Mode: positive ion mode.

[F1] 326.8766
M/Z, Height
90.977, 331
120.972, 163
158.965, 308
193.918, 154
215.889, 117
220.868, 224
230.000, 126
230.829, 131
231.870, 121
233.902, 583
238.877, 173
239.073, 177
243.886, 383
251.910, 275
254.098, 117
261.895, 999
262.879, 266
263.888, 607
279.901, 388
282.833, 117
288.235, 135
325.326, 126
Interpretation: Likely inorganic or metal-containing ion. Confidence 0.65. Elutes at 12.9 min.

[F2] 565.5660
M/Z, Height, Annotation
131.005, 39, 
158.961, 34, 
190.897, 37, 
226.955, 70, 
281.300, 173, 
282.216, 45, 
282.279, 743, C18H36NO+
283.283, 254, 
299.304, 241, 
300.300, 46, 
306.318, 40, 
309.323, 92, 
310.311, 999, C20H40NO+
311.251, 32, 
311.313, 152, 
327.335, 205, 
328.343, 75, 
337.110, 37, 
352.805, 50, 
369.791, 32, 
509.287, 43, 
565.567, 951, C36H73N2O2+ precursor
Interpretation: Likely N-[2-(hexadecanoylamino)ethyl]octadecanamide, CCCCCCCCCCCCCCCCCC(=O)NCCNC(=O)CCCCCCCCCCCCCCC or a close isomer (C36H72N2O2, [M+H]+). Class: Fatty Acyls. A better scan would help confirm this. Confidence 0.74. Elutes at 13.1 min.
Possible structures for C36H72N2O2 [M+H]+ (probability): N-[2-(hexadecanoylamino)ethyl]octadecanamide, CCCCCCCCCCCCCCCCCC(=O)NCCNC(=O)CCCCCCCCCCCCCCC (74%); something else (26%)

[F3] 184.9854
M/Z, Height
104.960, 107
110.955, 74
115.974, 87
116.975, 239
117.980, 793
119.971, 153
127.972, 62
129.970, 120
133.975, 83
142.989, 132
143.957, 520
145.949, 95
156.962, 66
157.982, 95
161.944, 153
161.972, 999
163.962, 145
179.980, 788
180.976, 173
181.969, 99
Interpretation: Likely inorganic or metal-containing ion. Confidence 0.80. Elutes at 12.9 min.

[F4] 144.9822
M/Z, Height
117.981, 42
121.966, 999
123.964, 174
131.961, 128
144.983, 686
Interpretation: Likely inorganic or metal-containing ion. Confidence 0.80. Elutes at 13.0 min.

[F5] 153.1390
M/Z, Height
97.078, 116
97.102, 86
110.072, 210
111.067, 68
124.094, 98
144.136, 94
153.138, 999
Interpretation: Ion formula probably C9H17N2+. Elutes at 13.0 min.

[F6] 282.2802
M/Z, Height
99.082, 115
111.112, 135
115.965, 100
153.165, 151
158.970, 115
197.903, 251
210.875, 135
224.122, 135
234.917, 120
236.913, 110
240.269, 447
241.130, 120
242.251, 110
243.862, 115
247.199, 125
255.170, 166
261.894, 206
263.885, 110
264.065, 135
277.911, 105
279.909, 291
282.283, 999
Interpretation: Mass differences fit C2H2O to 240.269. Small ions: 153.165 C11H21+. Elutes at 13.1 min.

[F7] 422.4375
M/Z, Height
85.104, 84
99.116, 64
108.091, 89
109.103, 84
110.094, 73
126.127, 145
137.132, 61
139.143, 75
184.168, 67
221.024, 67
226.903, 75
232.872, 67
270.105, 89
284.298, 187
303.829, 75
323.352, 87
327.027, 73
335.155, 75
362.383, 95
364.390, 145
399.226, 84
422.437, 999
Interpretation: Ion formula probably C28H56NO+. A better scan would help confirm this. Elutes at 13.1 min.

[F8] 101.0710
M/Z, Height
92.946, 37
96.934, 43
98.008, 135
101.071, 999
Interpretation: Ion formula probably C4H9N2O+. Elutes at 12.9 min.

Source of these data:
Organism or sample type: Citrus sinensis
MS platform: maXis 4G
Preparation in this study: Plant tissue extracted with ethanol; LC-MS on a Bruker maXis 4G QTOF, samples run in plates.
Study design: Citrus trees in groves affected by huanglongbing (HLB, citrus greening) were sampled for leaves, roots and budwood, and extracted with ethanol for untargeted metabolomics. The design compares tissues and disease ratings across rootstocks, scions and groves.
Sample: strain: Valencia; health: Sick; genotype: rootstock: Swingle; hlb disease rating: 4; material: Budwood
Project: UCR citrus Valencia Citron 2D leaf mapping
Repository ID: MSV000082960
